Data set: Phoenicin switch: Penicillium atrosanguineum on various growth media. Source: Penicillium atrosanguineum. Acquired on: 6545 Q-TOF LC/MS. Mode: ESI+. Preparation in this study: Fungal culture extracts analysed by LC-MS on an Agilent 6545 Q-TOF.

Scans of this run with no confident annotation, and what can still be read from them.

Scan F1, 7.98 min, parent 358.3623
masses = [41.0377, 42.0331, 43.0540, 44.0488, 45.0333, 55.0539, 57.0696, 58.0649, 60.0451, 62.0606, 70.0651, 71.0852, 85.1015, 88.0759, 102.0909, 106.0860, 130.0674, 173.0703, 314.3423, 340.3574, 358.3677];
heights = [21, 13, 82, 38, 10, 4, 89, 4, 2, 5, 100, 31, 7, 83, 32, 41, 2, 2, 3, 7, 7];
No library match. No confident formula. Low-mass fragments fit 106.0860 C4H12NO2+, 88.0759 C4H10NO+, 85.1015 C6H13+, 71.0852 C5H11+, 70.0651 C4H8N+, 62.0606 C2H8NO+, 57.0696 C4H9+, 45.0333 C2H5O+, 44.0488 C2H6N+, 43.0540 C3H7+, 42.0331 C2H4N+, 41.0377 C3H5+.

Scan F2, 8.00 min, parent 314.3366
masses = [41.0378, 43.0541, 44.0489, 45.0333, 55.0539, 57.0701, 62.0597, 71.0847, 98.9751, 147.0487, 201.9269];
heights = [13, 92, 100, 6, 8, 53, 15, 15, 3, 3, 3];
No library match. No confident formula. Low-mass fragments fit 71.0847 C5H11+, 62.0597 C2H8NO+, 57.0701 C4H9+, 55.0539 C4H7+, 45.0333 C2H5O+, 44.0489 C2H6N+, 43.0541 C3H7+, 41.0378 C3H5+.

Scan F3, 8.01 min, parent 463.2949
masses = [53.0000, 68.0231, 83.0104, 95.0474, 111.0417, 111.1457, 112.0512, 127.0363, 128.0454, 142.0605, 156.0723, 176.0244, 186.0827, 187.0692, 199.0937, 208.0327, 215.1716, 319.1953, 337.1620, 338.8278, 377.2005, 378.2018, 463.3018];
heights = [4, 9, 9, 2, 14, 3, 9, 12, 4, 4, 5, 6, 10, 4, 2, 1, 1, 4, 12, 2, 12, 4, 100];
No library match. No confident formula. Low-mass fragments fit 142.0605 C5H8N3O2+, 68.0231 C2H2N3+.

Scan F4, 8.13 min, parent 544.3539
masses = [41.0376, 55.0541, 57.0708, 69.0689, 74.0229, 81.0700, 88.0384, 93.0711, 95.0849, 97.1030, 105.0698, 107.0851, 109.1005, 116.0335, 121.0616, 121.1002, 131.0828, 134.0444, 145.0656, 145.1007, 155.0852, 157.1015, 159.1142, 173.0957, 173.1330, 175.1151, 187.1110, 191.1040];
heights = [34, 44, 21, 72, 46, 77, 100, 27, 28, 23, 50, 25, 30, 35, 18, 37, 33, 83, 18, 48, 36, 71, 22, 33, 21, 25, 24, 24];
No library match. Formula candidates: C32H51NO4P+ 0.20. Low-mass fragments fit 173.1330 C13H17+, 157.1015 C12H13+, 155.0852 C12H11+, 145.1007 C11H13+, 116.0335 C4H6NO3+, 109.1005 C8H13+, 107.0851 C8H11+, 105.0698 C8H9+, 95.0849 C7H11+, 88.0384 C3H6NO2+, 81.0700 C6H9+, 74.0229 C2H4NO2+, 69.0689 C5H9+, 57.0708 C4H9+, 55.0541 C4H7+, 41.0376 C3H5+.

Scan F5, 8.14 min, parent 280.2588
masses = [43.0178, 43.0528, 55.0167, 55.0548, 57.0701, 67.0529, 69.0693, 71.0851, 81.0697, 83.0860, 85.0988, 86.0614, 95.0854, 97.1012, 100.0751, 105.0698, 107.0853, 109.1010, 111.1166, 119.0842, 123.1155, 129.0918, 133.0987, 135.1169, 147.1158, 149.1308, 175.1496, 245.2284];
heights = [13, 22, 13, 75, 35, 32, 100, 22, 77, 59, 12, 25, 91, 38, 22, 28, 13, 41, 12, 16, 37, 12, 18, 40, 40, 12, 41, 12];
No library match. No confident formula. Low-mass fragments fit 71.0851 C5H11+, 69.0693 C5H9+, 57.0701 C4H9+, 55.0548 C4H7+, 55.0167 C3H3O+, 43.0178 C2H3O+.

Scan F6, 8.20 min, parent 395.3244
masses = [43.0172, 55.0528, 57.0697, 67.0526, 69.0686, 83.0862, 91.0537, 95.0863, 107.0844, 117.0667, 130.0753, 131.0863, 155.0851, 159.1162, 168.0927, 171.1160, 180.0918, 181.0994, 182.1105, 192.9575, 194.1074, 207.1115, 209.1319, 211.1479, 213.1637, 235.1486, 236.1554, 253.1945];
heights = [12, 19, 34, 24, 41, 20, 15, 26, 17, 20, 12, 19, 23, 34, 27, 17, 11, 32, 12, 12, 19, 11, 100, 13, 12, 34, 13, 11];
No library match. No confident formula. Low-mass fragments fit 171.1160 C13H15+, 159.1162 C12H15+, 155.0851 C12H11+, 131.0863 C10H11+, 95.0863 C7H11+, 91.0537 C7H7+, 83.0862 C6H11+, 57.0697 C4H9+, 43.0172 C2H3O+.

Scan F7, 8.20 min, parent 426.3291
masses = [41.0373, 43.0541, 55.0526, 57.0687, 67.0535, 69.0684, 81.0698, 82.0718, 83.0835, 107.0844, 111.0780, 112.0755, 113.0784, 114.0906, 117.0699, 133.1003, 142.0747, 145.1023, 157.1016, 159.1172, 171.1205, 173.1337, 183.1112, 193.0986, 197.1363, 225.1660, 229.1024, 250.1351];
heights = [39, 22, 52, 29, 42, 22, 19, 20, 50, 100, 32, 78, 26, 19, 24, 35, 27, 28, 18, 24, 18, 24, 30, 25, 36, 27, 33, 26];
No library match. No confident formula. Low-mass fragments fit 159.1172 C12H15+, 157.1016 C12H13+, 133.1003 C10H13+, 117.0699 C9H9+, 81.0698 C6H9+, 67.0535 C5H7+, 57.0687 C4H9+, 43.0541 C3H7+.

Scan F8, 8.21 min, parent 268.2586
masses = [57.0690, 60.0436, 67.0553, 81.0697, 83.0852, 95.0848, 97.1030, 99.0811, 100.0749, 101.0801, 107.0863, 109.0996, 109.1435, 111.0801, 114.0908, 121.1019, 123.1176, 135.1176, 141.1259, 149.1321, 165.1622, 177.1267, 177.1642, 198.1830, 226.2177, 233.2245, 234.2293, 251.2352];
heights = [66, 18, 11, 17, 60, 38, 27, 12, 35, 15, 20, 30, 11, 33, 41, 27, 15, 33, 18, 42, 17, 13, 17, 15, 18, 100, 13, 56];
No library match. No confident formula. Low-mass fragments fit 60.0436 C2H6NO+, 57.0690 C4H9+.
